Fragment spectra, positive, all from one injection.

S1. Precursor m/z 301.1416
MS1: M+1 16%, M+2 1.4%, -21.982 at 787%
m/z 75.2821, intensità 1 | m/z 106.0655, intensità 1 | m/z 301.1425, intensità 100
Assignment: Tentative composition C16H22NaO4+. A better scan would help confirm this. Observed at 6.9 min. CE 30.

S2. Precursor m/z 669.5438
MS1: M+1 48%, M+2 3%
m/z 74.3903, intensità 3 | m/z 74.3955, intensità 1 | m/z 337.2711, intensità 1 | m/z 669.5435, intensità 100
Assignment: Composition C41H74NaO5+; not identified further. Another ion of the same compound would help confirm this. Observed at 7.0 min. CE 30.

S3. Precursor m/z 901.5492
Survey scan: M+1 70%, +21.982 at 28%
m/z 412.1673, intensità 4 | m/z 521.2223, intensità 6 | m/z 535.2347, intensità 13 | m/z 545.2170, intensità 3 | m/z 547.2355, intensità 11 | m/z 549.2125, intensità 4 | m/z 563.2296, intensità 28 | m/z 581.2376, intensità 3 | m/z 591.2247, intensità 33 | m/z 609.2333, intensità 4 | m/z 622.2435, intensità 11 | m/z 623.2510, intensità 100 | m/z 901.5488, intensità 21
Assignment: C55H73N4O7+; most likely C55H72N4O7 as [M+H]+. No structure assigned. Class: Tetrapyrroles and derivatives. Observed at 7.0 min. CE 30.
Annotated peaks: m/z 901.5488 C55H73N4O7+ precursor; m/z 623.2510 C35H35N4O7+; m/z 622.2435 C35H34N4O7+•; m/z 591.2247 C34H31N4O6+; m/z 563.2296 C33H31N4O5+; m/z 547.2355 C33H31N4O4+; m/z 535.2347 C32H31N4O4+

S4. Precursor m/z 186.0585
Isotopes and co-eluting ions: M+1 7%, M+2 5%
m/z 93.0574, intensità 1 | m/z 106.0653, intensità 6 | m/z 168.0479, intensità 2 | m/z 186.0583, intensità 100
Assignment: Tentative composition C8H12NO2S+. This spectrum alone may not be enough to confirm it. Observed at 7.0 min. CE 30.
Annotated peaks: m/z 186.0583 C8H12NO2S+ precursor; m/z 168.0479 C8H10NOS+; m/z 106.0653 C7H8N+; m/z 93.0574 C6H7N+•

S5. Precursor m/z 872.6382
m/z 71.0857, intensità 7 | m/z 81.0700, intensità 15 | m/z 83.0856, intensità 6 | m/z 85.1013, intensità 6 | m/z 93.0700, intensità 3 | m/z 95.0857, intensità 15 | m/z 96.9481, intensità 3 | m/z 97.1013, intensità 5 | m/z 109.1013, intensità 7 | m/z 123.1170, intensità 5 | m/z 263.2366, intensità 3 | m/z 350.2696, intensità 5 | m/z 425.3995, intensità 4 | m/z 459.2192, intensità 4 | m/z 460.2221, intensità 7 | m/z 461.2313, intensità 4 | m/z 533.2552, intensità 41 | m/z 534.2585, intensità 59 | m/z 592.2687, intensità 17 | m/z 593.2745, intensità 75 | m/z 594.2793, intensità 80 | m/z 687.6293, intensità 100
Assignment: Tentative composition C48H91NO10P+. The spectrum may be mixed. Observed at 6.9 min. CE 30.

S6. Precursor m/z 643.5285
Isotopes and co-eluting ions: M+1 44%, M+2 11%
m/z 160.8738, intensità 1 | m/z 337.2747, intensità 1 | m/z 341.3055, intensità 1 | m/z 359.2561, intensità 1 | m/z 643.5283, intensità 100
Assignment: C39H72NaO5+; most likely C39H72O5 as [M+Na]+. No structure assigned. Class: Glycerolipids. Observed at 7.0 min. CE 30.
Annotated peaks: m/z 643.5283 C39H72NaO5+ precursor; m/z 359.2561 C21H36NaO3+; m/z 341.3055 C21H41O3+; m/z 337.2747 C21H37O3+

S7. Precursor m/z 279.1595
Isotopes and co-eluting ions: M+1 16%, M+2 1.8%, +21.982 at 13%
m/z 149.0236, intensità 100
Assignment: [M+H]+ of C16H22O4; a weak lead is Dibutyl phthalate, CCCCOC(=O)c1ccccc1C(=O)OCCCC or something close to it. Class: Benzene and substituted derivatives. Observed at 6.9 min. CE 30.
Ranked candidates for C16H22O4 [M+H]+: Dibutyl phthalate, CCCCOC(=O)c1ccccc1C(=O)OCCCC (0.44); Diisobutyl phthalate, CC(C)COC(=O)c1ccccc1C(=O)OCC(C)C (0.06); Octyl hydrogen phthalate, CCCCCCCCOC(=O)c1ccccc1C(=O)O (0.05); none of these (0.45)
Annotated peaks: m/z 149.0236 C8H5O3+

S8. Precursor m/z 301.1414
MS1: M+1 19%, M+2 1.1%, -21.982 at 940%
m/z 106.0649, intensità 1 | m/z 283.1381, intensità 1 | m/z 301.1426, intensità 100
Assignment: Tentative composition C16H22NaO4+. A better scan would help confirm this. Observed at 7.1 min. CE 30.

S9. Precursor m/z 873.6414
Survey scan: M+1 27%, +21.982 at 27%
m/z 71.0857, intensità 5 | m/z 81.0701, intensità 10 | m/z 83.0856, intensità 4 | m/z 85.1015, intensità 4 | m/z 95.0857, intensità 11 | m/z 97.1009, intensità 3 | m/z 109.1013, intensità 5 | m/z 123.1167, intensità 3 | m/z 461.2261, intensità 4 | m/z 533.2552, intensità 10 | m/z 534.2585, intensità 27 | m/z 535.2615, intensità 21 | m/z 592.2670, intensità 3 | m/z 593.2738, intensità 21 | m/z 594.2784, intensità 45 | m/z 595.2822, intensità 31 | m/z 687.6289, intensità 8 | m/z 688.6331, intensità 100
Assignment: Tentative composition C48H91NO10P+. What was isolated is the M+1 isotope of that ion. Observed at 6.9 min. CE 30.

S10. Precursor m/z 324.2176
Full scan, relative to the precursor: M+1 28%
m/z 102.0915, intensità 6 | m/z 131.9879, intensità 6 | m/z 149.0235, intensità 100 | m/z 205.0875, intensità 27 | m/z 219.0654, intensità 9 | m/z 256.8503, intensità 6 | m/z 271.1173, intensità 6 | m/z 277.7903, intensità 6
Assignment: Tentative composition C18H30NO4+. Class: Benzene and substituted derivatives. Observed at 6.9 min. CE 30.
Annotated peaks: m/z 149.0235 C8H5O3+

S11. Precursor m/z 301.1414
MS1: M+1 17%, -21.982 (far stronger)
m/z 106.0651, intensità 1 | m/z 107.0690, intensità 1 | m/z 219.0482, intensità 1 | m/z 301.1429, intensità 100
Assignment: Composition C16H22NaO4+; not identified further. Another ion of the same compound would help confirm this. Observed at 6.8 min. CE 30.

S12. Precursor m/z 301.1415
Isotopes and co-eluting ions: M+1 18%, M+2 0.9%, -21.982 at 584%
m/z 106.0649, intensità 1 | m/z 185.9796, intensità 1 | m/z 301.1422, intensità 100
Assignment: Tentative composition C16H22NaO4+. A better scan would help confirm this. Observed at 7.0 min. CE 30.

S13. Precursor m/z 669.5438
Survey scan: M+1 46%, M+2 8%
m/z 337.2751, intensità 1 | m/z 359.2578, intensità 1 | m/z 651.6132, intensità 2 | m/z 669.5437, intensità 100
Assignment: Composition C41H74NaO5+; not identified further. Another ion of the same compound would help confirm this. Observed at 7.0 min. CE 30.

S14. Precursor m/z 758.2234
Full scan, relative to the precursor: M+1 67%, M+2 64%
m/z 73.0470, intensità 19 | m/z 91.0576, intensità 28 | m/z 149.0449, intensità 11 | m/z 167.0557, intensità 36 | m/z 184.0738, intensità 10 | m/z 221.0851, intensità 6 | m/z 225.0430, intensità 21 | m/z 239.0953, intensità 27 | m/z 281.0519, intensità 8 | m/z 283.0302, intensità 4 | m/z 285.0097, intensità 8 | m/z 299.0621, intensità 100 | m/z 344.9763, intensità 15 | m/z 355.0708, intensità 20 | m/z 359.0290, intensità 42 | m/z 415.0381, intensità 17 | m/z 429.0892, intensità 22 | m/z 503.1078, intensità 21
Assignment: Likely siloxane background ion. Observed at 6.9 min. CE 30.

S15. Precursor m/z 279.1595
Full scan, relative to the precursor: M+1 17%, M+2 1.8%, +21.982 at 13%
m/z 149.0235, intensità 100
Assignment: [M+H]+ of C16H22O4; a weak lead is Dibutyl phthalate, CCCCOC(=O)c1ccccc1C(=O)OCCCC or something close to it. Class: Benzene and substituted derivatives. Observed at 6.9 min. CE 30.
Ranked candidates for C16H22O4 [M+H]+: Dibutyl phthalate, CCCCOC(=O)c1ccccc1C(=O)OCCCC (0.44); Diisobutyl phthalate, CC(C)COC(=O)c1ccccc1C(=O)OCC(C)C (0.05); Octyl hydrogen phthalate, CCCCCCCCOC(=O)c1ccccc1C(=O)O (0.05); none of these (0.46)
Annotated peaks: m/z 149.0235 C8H5O3+

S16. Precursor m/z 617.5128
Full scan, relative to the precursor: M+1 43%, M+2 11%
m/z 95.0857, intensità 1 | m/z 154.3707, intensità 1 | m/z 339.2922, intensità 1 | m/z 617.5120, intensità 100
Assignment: Composition C37H70NaO5+; not identified further. A better scan would help confirm this. Observed at 6.9 min. CE 30.

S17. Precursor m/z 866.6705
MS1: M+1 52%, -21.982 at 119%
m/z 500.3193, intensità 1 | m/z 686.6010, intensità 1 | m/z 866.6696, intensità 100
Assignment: C48H93NNaO10+; most likely C48H93NO10 as [M+Na]+. No structure assigned. Class: Sphingolipids. Observed at 6.8 min. CE 30.
Annotated peaks: m/z 866.6696 C48H93NNaO10+ precursor; m/z 500.3193 C24H47NNaO8+

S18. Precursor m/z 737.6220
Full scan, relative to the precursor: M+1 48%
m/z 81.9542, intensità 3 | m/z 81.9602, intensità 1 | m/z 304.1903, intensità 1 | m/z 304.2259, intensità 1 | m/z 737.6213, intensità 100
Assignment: Tentative composition C50H82NaO2+. Another ion of the same compound would help confirm this. Observed at 6.9 min. CE 30.

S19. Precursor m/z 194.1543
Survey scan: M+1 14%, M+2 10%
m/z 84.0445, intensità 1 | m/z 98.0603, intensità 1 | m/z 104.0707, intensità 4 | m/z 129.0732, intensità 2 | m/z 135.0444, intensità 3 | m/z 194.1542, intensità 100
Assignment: Tentative composition C12H20NO+. This spectrum alone may not be enough to confirm it. Observed at 7.0 min. CE 30.

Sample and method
Sample origin: Arabidopsis thaliana
Acquired on: Thermo Q Exactive HF hybrid Orbitrap
Material: plant tissue
Method: lipidomics, CSH C18, positive mode
Title: Arabidopsis Nit1 knockout metabolomics
Repository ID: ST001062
